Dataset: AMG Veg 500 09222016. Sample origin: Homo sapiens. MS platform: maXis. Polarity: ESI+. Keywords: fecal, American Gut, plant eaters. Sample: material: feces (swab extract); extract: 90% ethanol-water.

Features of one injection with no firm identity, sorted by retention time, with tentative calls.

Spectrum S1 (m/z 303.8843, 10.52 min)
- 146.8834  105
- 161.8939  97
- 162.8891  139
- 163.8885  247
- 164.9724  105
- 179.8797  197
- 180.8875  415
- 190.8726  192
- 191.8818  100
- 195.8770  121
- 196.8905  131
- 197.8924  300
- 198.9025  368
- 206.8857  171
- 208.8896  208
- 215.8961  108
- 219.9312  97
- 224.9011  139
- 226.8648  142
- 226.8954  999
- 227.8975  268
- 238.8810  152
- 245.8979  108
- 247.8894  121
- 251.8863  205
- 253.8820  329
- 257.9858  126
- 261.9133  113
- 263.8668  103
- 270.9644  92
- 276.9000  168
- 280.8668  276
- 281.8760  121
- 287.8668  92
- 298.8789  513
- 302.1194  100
Reads as inorganic or metal-containing ion.

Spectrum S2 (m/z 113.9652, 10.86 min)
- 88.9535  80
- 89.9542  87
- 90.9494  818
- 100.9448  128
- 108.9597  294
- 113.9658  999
Reads as inorganic or metal-containing ion.

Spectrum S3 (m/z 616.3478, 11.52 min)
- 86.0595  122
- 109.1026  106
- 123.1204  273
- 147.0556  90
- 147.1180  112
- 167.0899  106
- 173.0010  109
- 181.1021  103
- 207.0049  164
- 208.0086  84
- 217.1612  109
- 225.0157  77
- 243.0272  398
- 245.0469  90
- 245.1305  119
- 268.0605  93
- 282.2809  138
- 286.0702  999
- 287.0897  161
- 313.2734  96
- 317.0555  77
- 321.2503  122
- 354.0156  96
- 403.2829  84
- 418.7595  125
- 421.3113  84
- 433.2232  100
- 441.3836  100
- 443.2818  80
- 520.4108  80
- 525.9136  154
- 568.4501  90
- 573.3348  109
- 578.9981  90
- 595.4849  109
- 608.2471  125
Fragments with one fitting formula: 147.1180 C11H15+, 109.1026 C8H13+. No confident formula. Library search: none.

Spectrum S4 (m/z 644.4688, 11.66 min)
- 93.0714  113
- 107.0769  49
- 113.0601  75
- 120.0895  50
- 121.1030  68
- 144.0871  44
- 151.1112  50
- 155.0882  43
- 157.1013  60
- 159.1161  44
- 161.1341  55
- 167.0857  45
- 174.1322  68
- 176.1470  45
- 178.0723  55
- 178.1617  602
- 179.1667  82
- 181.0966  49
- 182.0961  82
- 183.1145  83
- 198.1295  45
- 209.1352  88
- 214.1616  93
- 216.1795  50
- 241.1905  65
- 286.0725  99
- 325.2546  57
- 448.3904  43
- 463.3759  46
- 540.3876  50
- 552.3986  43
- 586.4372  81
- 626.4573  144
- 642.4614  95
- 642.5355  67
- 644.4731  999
Fragments with one fitting formula: 161.1341 C12H17+, 157.1013 C12H13+. No confident formula. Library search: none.

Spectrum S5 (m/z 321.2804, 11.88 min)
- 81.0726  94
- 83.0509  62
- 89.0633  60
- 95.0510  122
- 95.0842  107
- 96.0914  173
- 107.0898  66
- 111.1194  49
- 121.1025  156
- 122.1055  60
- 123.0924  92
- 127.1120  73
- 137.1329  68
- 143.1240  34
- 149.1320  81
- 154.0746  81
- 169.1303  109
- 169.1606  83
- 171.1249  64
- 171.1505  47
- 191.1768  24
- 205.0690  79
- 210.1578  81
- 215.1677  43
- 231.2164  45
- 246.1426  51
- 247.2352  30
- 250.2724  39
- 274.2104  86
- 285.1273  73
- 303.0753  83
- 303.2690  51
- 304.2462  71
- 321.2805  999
Best ion formula, uncertain: C21H37O2+.

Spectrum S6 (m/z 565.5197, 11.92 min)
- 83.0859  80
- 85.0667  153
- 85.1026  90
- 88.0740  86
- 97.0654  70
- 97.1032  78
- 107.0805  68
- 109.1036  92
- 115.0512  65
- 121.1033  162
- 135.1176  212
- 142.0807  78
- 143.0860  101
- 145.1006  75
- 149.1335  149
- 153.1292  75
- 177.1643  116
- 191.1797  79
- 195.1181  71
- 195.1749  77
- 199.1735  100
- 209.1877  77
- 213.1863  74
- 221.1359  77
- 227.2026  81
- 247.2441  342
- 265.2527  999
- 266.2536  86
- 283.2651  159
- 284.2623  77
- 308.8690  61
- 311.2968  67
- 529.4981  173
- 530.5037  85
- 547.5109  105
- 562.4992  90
Ion formula C36H69O4+; adduct and structure open.

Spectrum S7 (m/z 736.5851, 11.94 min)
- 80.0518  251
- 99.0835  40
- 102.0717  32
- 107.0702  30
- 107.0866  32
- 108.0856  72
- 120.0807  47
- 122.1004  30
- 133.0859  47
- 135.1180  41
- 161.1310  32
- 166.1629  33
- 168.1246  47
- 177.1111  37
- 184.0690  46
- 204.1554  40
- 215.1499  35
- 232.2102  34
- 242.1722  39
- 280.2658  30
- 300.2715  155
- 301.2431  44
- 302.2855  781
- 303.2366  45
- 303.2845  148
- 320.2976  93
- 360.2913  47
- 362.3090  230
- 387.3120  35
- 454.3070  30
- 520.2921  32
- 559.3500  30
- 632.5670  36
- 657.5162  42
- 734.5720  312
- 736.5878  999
Fragments with one fitting formula: 168.1246 C7H14N5+, 135.1180 C10H15+. No confident formula. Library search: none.

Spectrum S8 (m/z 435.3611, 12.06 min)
- 85.1023  67 = C6H13+
- 88.0401  69
- 98.9842  999 = H4O4P+
- 116.9948  182
- 119.0883  69
- 138.9858  72
- 150.1279  46
- 162.1280  51
- 169.0649  90
- 175.1505  55
- 179.0448  106
- 198.9843  53
- 203.0886  55
- 210.1219  74
- 222.1224  78
- 229.9074  44
- 234.0751  104
- 237.1904  44
- 241.1981  37
- 253.1494  83
- 311.2132  55
- 333.9010  108
- 374.3385  44
- 378.0131  32
- 398.3923  48
- 420.3596  37
- 423.3863  69
- 433.4207  76
Best ion formula, uncertain: C24H52O4P+.
Candidates for C24H51O4P [M+H]+, with the chance of each: Tris(2-ethylhexyl)phosphate, CCCCC(CC)COP(=O)(OCC(CC)CCCC)OCC(CC)CCCC (0.36) | didodecyl hydrogen phosphate, CCCCCCCCCCCCOP(=O)(O)OCCCCCCCCCCCC (0.06) | something else (0.58)
